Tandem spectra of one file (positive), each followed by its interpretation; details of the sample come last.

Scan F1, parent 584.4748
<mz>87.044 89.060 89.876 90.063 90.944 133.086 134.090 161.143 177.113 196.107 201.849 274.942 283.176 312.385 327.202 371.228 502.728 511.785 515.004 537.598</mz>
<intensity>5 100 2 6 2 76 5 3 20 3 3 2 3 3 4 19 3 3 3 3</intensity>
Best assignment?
Tentatively CCCCCCCCCCCCCCOCCOCCOCCOCCOCCOCCOCCOCCO or a related isomer (C30H62O9, [M+NH4]+). Class: Organooxygen compounds. (p = 0.59). Elutes at 6.5 min.
Assigned peaks: 87.044: C4H7O2+ | 89.060: C4H9O2+ | 133.086: C6H13O3+ | 177.113: C8H17O4+ | 371.228: C16H35O9+
Candidates for C30H62O9 [M+NH4]+, with the chance of each: CCCCCCCCCCCCCCOCCOCCOCCOCCOCCOCCOCCOCCO, p=59% | not listed, p=41%

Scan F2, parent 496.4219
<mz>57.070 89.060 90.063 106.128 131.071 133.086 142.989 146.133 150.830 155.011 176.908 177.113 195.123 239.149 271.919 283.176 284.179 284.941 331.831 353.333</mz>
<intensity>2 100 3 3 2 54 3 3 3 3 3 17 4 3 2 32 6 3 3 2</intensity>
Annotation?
Likely formula C26H54O7 ([M+NH4]+, ion C26H58NO7+). Class: Organooxygen compounds. (p = 0.90). Elutes at 6.6 min.
Assigned peaks: 195.123: C8H19O5+ | 283.176: C12H27O7+
Candidates for C26H54O7 [M+NH4]+, with the chance of each: 3,6,9,12,15,18-Hexaoxadotriacontan-1-ol, CCCCCCCCCCCCCCOCCOCCOCCOCCOCCOCCO, p=30% | CCCCCCCCCCCCC(C)OCCOCCOCCOCCOCCOCCO (in silico), p=7% | not listed, p=63%

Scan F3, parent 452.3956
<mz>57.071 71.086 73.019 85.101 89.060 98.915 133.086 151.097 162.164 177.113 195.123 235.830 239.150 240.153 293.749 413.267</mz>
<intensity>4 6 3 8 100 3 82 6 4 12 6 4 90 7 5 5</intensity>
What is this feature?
Likely CCCCCCCCCCCCCCOCCOCCOCCOCCOCCO or a close isomer (C24H50O6, [M+NH4]+). Class: Organooxygen compounds. (p = 0.74). Elutes at 6.6 min.
Assigned peaks: 71.086: C5H11+ | 85.101: C6H13+ | 151.097: C6H15O4+ | 195.123: C8H19O5+ | 239.150: C10H23O6+
Candidates for C24H50O6 [M+NH4]+, with the chance of each: CCCCCCCCCCCCCCOCCOCCOCCOCCOCCO, p=74% | not listed, p=26%

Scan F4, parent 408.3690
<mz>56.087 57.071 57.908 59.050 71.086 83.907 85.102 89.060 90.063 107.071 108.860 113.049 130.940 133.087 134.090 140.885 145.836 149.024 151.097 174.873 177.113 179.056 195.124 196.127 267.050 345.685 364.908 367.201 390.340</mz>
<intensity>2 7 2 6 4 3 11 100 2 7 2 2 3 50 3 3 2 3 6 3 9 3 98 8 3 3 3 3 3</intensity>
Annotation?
Tentatively 2-[2-[2-(2-tetradecoxyethoxy)ethoxy]ethoxy]ethanol, CCCCCCCCCCCCCCOCCOCCOCCOCCO or a related isomer (C22H46O5, [M+NH4]+). Class: Organooxygen compounds. (p = 0.62). Elutes at 6.6 min.
Assigned peaks: 57.071: C4H9+ | 59.050: C3H7O+ | 71.086: C5H11+ | 85.102: C6H13+ | 107.071: C4H11O3+ | 151.097: C6H15O4+ | 195.124: C8H19O5+
Candidates for C22H46O5 [M+NH4]+, with the chance of each: 2-[2-[2-(2-tetradecoxyethoxy)ethoxy]ethoxy]ethanol, CCCCCCCCCCCCCCOCCOCCOCCOCCO, p=62% | not listed, p=38%

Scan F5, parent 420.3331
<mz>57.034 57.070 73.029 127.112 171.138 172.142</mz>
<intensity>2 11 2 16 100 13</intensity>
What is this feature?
[M+NH4]+ of C22H42O6, probably Triethylene glycol bis(2-ethylhexanoate), CCCCC(CC)C(=O)OCCOCCOCCOC(=O)C(CC)CCCC. (p = 0.76). Elutes at 6.7 min.
Assigned peaks: 57.070: C4H9+ (piece *CCCC) | 127.112: C8H15O+ (piece *C(=O)C(CC)CCCC) | 171.138: C10H19O2+ (piece *CCOC(=O)C(CC)CCCC)
Candidates for C22H42O6 [M+NH4]+, with the chance of each: Triethylene glycol bis(2-ethylhexanoate), CCCCC(CC)C(=O)OCCOCCOCCOC(=O)C(CC)CCCC, p=76% | not listed, p=24%

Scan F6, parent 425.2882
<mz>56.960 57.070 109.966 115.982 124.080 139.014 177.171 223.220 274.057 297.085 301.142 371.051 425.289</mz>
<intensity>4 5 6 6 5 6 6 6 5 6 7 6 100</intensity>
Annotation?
Composition C22H42NaO6+; not identified further. Another ion of the same compound would help confirm this. Elutes at 6.7 min.

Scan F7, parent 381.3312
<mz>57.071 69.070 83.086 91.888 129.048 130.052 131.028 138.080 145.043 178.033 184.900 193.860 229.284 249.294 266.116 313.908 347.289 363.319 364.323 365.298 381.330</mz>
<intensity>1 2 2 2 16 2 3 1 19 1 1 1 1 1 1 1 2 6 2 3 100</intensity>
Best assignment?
By mass alone: 83.086 C6H11+, 69.070 C5H9+, 57.071 C4H9+. No formula scored well. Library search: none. Elutes at 7.0 min.

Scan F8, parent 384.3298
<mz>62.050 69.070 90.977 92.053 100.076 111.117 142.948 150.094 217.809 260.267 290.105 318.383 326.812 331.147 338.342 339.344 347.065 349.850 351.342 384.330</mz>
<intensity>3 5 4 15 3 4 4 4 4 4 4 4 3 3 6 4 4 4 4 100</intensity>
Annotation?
By mass alone: 111.117 C8H15+, 100.076 C5H10NO+, 69.070 C5H9+. No formula scored well. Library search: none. Elutes at 7.2 min.

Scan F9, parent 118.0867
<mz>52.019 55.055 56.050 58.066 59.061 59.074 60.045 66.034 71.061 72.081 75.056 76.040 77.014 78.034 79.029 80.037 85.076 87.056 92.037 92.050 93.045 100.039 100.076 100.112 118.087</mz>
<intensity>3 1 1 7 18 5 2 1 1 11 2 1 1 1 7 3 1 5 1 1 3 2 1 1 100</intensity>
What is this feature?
Composition C5H12NO2+; not identified further. Elutes at 7.3 min.

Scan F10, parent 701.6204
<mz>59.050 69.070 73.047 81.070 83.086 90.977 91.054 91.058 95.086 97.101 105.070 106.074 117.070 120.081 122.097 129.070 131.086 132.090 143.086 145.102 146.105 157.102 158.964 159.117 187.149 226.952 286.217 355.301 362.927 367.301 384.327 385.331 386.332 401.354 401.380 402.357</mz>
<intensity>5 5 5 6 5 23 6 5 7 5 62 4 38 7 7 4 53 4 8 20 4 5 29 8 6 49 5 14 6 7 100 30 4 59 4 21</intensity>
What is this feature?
By mass alone: 159.117 C12H15+, 157.102 C12H13+, 145.102 C11H13+, 143.086 C11H11+, 131.086 C10H11+, 122.097 C8H12N+, 120.081 C8H10N+, 117.070 C9H9+, 105.070 C8H9+, 95.086 C7H11+, 91.054 C7H7+, 83.086 C6H11+, 81.070 C6H9+. Formula candidates: C44H81N2O4+ (74% of fragment height). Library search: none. Elutes at 7.4 min.

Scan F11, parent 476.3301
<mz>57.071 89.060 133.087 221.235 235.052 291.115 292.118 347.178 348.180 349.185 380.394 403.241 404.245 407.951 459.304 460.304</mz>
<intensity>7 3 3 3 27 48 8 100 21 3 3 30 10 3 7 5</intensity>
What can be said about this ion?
[M+NH4]+ of C28H43O3P; best candidate, uncertain: bis(2,4-ditert-butylphenyl) hydrogen phosphite, CC(C)(C)c1ccc(OP(O)Oc2ccc(C(C)(C)C)cc2C(C)(C)C)c(C(C)(C)C)c1. Class: Benzene and substituted derivatives. (p = 0.59). Elutes at 7.5 min.
Assigned peaks: 57.071: C4H9+ | 235.052: C12H12O3P+ | 291.115: C16H20O3P+ | 347.178: C20H28O3P+ | 403.241: C24H36O3P+ | 459.304: C28H44O3P+
Candidates for C28H43O3P [M+NH4]+, with the chance of each: bis(2,4-ditert-butylphenyl) hydrogen phosphite, CC(C)(C)c1ccc(OP(O)Oc2ccc(C(C)(C)C)cc2C(C)(C)C)c(C(C)(C)C)c1, p=59% | not listed, p=41%

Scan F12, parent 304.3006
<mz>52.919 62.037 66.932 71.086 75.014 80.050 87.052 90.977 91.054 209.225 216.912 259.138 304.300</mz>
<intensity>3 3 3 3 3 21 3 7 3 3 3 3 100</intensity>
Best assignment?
Composition C21H38N+; not identified further. Elutes at 7.7 min.

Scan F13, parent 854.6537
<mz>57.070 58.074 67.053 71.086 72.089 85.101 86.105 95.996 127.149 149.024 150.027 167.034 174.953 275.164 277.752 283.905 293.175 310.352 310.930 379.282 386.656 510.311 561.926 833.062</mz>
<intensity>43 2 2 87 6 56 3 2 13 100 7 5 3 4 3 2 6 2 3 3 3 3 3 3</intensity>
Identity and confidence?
Likely formula C26H42O4 ([2M+NH4]+, ion C52H88NO8+). Class: Benzene and substituted derivatives. Another ion of the same compound would help confirm this. (p = 0.81). Elutes at 7.7 min.
Assigned peaks: 57.070: C4H9+ | 71.086: C5H11+ | 85.101: C6H13+ | 127.149: C9H19+ | 149.024: C8H5O3+ | 167.034: C8H7O4+ | 275.164: C17H23O3+ | 293.175: C17H25O4+

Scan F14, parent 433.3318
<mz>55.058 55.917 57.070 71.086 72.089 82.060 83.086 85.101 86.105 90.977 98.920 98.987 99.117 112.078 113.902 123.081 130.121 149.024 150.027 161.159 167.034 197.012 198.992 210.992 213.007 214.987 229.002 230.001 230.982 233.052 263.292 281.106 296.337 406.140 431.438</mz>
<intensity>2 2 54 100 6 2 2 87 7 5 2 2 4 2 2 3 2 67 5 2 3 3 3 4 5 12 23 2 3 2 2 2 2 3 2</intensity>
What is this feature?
Tentatively CCCCCCCCCCOC(=O)c1ccccc1C(=O)OCCC(C)CC(C)(C)C or a related isomer (C27H44O4, [M+H]+). Class: Benzene and substituted derivatives. (p = 0.52). Elutes at 7.7 min.
Assigned peaks: 57.070: C4H9+ | 71.086: C5H11+ | 85.101: C6H13+ | 149.024: C8H5O3+

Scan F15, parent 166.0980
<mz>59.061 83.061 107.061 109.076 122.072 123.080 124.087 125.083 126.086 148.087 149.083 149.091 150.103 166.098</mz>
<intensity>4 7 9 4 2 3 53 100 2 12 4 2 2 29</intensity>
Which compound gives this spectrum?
Likely formula C8H11N3O ([M+H]+, ion C8H12N3O+). Elutes at 8.3 min.

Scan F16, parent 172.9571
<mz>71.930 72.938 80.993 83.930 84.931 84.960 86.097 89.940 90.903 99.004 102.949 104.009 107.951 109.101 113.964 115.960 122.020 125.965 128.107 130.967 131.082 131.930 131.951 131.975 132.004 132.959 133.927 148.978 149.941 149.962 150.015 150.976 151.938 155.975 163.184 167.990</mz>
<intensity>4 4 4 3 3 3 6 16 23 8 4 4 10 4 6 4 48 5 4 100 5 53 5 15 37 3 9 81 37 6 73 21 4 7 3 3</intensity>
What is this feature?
Likely inorganic or metal-containing ion. (p = 0.80). Elutes at 8.5 min.

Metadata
Mass spectrometer: Q Exactive
Run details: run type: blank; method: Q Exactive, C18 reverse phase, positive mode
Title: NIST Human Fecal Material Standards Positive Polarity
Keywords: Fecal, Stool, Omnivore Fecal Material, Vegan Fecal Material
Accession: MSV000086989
